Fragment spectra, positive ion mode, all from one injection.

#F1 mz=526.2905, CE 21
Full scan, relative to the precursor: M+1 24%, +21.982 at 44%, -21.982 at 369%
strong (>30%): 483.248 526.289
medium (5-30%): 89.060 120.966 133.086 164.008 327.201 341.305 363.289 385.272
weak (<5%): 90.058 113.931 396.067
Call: Mass differences fit C2H8NO4P to 385.272. Tentatively the lipid PE O-20:3 (C25H46NO7P, [M+Na]+). (p = 0.52). Elutes at 279 s.

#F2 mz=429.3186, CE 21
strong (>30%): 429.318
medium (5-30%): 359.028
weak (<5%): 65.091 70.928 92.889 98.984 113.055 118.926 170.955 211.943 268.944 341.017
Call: Likely siloxane background ion. This scan alone may not settle the call. (p = 0.93) The spectrum may be mixed. Elutes at 278 s.

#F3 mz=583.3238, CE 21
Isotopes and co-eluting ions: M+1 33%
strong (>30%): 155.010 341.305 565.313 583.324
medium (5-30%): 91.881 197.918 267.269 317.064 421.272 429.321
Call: Mass differences fit H2O to 565.313, C6H10O5 to 421.272. Probably LPI 18:0, C27H53O12P, as [M+H-H2O]+. (p = 0.83). Elutes at 279 s.

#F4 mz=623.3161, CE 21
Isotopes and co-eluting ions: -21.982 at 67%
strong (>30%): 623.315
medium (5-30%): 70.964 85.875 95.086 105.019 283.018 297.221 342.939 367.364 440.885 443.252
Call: Mass differences fit C6H12O6 to 443.252. Ion formula C27H53NaO12P+; adduct and structure open. This ion alone may not settle the call. Elutes at 277 s.

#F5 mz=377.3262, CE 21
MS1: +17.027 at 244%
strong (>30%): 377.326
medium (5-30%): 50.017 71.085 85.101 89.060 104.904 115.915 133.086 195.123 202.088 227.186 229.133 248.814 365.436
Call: C21H45O5+; most likely C21H44O5 as [M+H]+. No structure assigned. Likely class: Organooxygen compounds. (p = 0.80). Elutes at 276 s.
Possible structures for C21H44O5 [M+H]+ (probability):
  2-[2-[2-(2-tridecoxyethoxy)ethoxy]ethoxy]ethanol, CCCCCCCCCCCCCOCCOCCOCCOCCO (0.44)
  2-[2-[2-[2-(11-methyldodecoxy)ethoxy]ethoxy]ethoxy]ethanol, CC(C)CCCCCCCCCCOCCOCCOCCOCCO (0.05)
  1-[2-[2-[2-(2-pentoxyethoxy)ethoxy]ethoxy]ethoxy]octane, CCCCCCCCOCCOCCOCCOCCOCCCCC (0.04)
  other (0.47)

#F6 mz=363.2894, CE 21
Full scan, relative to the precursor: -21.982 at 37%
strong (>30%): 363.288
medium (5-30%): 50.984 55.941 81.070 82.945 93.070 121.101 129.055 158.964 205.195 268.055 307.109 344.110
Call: No confident formula. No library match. Elutes at 277 s.

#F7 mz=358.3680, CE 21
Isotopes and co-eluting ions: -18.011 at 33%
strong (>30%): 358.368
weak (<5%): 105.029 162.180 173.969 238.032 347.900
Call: Ion formula probably C22H48NO2+. Elutes at 276 s.

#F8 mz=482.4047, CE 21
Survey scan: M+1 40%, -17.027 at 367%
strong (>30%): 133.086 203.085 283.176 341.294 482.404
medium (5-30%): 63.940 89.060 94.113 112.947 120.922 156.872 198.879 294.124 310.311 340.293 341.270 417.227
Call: Ion formula C25H56NO7+; adduct and structure open. This scan alone may not settle the call. Elutes at 274 s.

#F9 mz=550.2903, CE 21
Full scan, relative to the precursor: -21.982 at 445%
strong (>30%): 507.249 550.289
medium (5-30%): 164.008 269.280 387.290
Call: Ion formula probably C27H46NNaO7P+. Likely class: Glycerophospholipids. (p = 0.75). Elutes at 275 s.

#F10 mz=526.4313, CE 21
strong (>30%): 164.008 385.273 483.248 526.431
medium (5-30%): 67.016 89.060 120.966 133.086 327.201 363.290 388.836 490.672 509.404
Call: C27H60NO8+; most likely C27H56O8 as [M+NH4]+. No structure assigned. The spectrum may be mixed. Elutes at 277 s.

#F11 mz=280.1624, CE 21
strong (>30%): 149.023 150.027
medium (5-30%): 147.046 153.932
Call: Tentatively MEHP, CCCCC(CC)COC(=O)c1ccccc1C(=O)O (C16H22O4, [M+H]+). Likely class: Benzene and substituted derivatives. What was isolated is the M+1 isotope of that ion. (p = 0.62). Elutes at 278 s.

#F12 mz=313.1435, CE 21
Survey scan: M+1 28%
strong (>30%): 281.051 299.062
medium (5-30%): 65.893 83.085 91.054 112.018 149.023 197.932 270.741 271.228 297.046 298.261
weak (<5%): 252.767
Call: No confident formula. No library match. Elutes at 276 s.

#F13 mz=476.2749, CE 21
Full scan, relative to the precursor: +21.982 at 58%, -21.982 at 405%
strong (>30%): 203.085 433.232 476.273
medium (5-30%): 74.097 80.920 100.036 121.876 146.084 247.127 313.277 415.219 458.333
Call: Ion formula probably C21H44NNaO7P+. This scan alone may not settle the call. Elutes at 274 s.

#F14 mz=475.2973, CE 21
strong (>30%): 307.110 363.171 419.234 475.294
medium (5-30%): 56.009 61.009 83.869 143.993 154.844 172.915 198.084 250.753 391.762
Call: Mass differences fit C4H8 to 419.234. Tentative formulas, best first: C28H44O4P+ (39% of fragment height). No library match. Elutes at 278 s.

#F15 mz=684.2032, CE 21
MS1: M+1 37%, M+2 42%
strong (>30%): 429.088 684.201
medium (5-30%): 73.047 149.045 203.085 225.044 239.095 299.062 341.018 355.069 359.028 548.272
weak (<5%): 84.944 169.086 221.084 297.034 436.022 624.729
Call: Likely siloxane background ion. (p = 0.95). Elutes at 277 s.

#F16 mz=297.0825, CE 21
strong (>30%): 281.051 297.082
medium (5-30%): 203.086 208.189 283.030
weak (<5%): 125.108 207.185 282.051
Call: Likely siloxane background ion. (p = 0.95). Elutes at 275 s.

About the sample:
Species: Homo sapiens; human cytomegalovirus
Mass spectrometer: Thermo Orbitrap Exploris 240
This injection: dose: 100 ug/mL; material: cultured primary fibroblast cells; time: 72 hours post infection; method: positive mode, reversed phase C18; strain: primary human foreskin fibroblasts (HFF); treatment: HCMV infection with phosphonoacetic acid
Project: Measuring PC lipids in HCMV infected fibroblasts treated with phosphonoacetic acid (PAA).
